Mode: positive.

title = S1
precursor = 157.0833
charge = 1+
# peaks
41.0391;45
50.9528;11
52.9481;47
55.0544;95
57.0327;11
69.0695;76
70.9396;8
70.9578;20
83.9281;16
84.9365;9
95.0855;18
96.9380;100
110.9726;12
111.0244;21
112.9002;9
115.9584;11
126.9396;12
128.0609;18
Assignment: By mass alone: 57.0327 C3H5O+. Formula: undetermined. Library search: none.

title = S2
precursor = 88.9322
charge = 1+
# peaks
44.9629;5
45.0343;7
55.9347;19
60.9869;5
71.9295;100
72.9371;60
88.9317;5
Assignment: Reads as inorganic or metal-containing ion.

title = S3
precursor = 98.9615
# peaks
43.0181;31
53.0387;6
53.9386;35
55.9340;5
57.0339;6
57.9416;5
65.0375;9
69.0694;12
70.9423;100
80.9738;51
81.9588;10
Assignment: Reads as inorganic or metal-containing ion.

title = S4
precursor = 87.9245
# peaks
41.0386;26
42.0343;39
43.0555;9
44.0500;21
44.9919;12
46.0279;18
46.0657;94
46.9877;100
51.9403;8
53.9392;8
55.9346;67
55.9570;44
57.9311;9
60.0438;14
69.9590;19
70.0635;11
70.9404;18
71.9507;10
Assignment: Formula: undetermined. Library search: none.

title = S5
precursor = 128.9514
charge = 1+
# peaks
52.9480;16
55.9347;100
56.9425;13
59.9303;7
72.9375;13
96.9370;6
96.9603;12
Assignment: Reads as inorganic or metal-containing ion.

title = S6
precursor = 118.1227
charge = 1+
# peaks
44.0503;22 <C2H6N+ (C4H10O lost)>
45.0336;9 <C2H5O+ (C4H11N lost)>
58.0657;81 <C3H8N+ (C3H8O lost)>
59.0735;100
71.9292;10
72.0810;21 <C4H10N+ (C2H6O lost)>
72.9367;6
73.9382;5
74.0970;7 <C4H12N+ (C2H4O lost)>
100.1123;20 <C6H14N+ (H2O lost)>
118.1216;5 <precursor>
Assignment: [M+H]+ of C6H15NO, probably N,N-Diethylethanolamine, CCN(CC)CCO. Likely class: Organonitrogen compounds.
Ranked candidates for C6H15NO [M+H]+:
- N,N-Diethylethanolamine, CCN(CC)CCO 0.79
- something else 0.21

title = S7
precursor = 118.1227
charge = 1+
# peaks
44.0501;13 <C2H6N+ (C4H10O lost)>
45.0340;11 <C2H5O+ (C4H11N lost)>
46.0658;8 <C2H8N+ (C4H8O lost)>
58.0652;66 <C3H8N+ (C3H8O lost)>
59.0733;100
71.9294;6
72.0806;21 <C4H10N+ (C2H6O lost)>
72.9366;13
74.0968;4 <C4H12N+ (C2H4O lost)>
100.1116;10 <C6H14N+ (H2O lost)>
118.1221;9 <precursor>
Assignment: [M+H]+ of C6H15NO, probably N,N-Diethylethanolamine, CCN(CC)CCO.
Ranked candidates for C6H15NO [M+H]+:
- N,N-Diethylethanolamine, CCN(CC)CCO 0.79
- something else 0.21

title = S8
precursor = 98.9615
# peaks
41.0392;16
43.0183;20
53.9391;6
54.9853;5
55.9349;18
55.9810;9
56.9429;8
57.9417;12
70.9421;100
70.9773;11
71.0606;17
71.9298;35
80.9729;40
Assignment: Reads as inorganic or metal-containing ion.

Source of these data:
Source: Homo sapiens
Acquired on: 6545 Q-TOF LC/MS
Title: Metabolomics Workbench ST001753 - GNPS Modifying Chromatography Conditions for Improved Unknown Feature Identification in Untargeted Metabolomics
